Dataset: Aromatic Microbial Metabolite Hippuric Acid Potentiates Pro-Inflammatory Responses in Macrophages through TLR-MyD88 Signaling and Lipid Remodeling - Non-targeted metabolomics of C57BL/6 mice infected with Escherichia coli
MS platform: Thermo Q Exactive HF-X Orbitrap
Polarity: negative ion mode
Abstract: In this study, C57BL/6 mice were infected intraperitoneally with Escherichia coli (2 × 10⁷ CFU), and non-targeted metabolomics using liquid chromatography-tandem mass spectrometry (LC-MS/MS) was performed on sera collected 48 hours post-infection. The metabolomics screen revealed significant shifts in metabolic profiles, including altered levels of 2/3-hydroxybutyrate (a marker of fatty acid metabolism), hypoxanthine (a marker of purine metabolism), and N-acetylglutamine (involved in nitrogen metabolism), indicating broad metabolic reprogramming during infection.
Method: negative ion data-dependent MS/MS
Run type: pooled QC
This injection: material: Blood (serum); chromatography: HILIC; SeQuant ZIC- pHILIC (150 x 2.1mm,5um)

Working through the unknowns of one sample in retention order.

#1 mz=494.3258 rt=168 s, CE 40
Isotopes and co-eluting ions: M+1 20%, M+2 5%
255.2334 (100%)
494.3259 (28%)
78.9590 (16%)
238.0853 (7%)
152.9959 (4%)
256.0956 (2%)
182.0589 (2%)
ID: Likely formula C24H50NO7P ([M-H]-, ion C24H49NO7P-). Likely class: Glycerophospholipids. Confidence 0.99.

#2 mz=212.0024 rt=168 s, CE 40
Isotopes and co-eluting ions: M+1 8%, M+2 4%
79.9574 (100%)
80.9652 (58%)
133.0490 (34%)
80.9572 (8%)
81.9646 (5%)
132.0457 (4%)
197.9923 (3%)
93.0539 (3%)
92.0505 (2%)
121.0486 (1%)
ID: Reads as inorganic or metal-containing ion. Confidence 0.80.

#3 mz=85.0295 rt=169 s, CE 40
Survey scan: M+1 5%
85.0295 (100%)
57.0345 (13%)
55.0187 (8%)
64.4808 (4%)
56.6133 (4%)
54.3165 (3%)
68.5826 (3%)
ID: Mass differences fit CO to 57.0345, CH2O to 55.0187. Main product ions: 57.0345 C3H5O-, 55.0187 C3H3O-. Likely formula C4H6O2 ([M-H]-, ion C4H5O2-). Confidence 0.99.
Candidates for C4H6O2 [M-H]-, with the chance of each: Methacrylic acid, C=C(C)C(=O)O: 0.16 | Crotonic acid, CC=CC(=O)O: 0.14 | something else: 0.70

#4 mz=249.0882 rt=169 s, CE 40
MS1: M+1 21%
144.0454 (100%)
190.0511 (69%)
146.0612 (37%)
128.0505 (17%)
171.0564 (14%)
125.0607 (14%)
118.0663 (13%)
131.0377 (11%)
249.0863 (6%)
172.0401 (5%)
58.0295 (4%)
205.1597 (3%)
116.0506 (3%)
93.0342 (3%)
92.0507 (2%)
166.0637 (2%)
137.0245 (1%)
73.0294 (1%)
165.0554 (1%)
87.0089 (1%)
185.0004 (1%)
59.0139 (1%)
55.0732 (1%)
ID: Peaks explained: 190.0511 C10H8NO3-, 146.0612 C9H8NO-, 144.0454 C9H6NO-. Likely 2-acetamido-4-(2-aminophenyl)-4-oxobutanoic acid, CC(=O)NC(CC(=O)c1ccccc1N)C(=O)O (C12H14N2O4, [M-H]-). Likely class: Organooxygen compounds. Confidence 0.83.
Candidates for C12H14N2O4 [M-H]-, with the chance of each: 2-acetamido-4-(2-aminophenyl)-4-oxobutanoic acid, CC(=O)NC(CC(=O)c1ccccc1N)C(=O)O: 0.83 | something else: 0.17

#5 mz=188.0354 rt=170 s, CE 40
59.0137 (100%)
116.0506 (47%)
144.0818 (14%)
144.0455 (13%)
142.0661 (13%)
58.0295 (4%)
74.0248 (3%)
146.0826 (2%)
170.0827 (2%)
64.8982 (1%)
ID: Likely formula C10H7NO3 ([M-H]-, ion C10H6NO3-). The spectrum may be mixed.

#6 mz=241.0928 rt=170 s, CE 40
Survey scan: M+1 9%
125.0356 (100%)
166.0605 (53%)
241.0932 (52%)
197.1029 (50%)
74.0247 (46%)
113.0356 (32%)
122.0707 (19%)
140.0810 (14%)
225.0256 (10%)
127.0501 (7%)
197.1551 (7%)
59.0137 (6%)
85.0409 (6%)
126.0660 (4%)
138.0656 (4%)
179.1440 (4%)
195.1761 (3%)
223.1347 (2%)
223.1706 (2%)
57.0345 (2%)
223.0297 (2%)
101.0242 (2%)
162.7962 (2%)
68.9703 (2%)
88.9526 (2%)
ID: Mass differences fit CO2 to 197.1029, C2H5NO2 to 166.0605.

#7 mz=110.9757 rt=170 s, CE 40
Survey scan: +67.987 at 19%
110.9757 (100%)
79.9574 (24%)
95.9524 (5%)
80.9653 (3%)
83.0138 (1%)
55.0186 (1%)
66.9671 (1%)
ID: Mass differences fit CH2O to 80.9653. Likely Methyl bisulfate, COS(=O)(=O)O (CH4O4S, [M-H]-). Likely class: Organic sulfuric acids and derivatives. Confidence 0.81.
Candidates for CH4O4S [M-H]-, with the chance of each: Methyl bisulfate, COS(=O)(=O)O: 0.81 | something else: 0.19

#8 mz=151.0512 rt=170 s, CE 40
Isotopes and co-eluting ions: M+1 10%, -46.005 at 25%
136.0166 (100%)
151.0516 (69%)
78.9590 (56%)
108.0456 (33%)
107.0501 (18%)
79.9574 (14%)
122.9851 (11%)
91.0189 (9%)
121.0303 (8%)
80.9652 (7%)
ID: Mass differences fit HNCO to 108.0456. The ion is C7H7N2O2-.

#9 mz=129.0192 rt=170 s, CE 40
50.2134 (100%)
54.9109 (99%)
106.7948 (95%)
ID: Tentative composition C5H5O4-. Possibly formed in the source. The spectrum may be mixed.

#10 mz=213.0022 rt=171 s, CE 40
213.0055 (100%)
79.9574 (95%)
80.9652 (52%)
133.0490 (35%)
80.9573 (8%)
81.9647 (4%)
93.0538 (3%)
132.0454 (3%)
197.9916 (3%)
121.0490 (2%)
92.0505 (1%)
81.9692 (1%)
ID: Reads as inorganic or metal-containing ion. Confidence 0.80. The spectrum may be mixed.

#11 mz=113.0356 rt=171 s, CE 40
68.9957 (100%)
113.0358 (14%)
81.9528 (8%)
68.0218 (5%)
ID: Tentative composition C4H5N2O2-. Much of the strong signal is not assigned to this ion. The spectrum may be mixed.

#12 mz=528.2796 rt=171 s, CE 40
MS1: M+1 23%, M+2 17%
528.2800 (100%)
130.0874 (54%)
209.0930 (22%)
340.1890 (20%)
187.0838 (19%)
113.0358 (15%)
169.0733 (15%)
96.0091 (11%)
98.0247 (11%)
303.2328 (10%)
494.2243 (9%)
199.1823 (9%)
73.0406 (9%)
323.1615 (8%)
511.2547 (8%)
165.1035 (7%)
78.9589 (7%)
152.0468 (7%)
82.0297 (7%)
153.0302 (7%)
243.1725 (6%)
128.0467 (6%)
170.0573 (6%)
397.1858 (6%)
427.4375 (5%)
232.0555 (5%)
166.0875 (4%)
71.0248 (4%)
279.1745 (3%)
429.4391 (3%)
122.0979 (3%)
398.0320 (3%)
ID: Unassigned.

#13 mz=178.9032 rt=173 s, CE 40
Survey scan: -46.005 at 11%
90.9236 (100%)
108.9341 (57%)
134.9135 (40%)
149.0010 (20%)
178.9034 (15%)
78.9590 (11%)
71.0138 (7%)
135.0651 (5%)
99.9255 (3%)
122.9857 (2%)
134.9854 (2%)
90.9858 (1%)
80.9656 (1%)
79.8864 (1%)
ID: Reads as inorganic or metal-containing ion. Confidence 0.80.

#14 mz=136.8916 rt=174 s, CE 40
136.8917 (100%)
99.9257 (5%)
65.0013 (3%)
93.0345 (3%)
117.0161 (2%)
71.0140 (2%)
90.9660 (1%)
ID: Unassigned.

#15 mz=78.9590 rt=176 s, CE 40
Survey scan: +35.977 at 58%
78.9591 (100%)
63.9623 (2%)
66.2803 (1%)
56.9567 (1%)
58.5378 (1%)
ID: The ion is O3P-. Possibly formed in the source.

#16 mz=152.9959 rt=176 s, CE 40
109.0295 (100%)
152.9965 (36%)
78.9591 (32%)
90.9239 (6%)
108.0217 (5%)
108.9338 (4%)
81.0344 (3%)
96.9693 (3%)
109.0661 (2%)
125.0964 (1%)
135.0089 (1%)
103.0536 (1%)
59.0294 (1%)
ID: The ion is C3H6O5P-. Possibly formed in the source. The spectrum may be mixed.
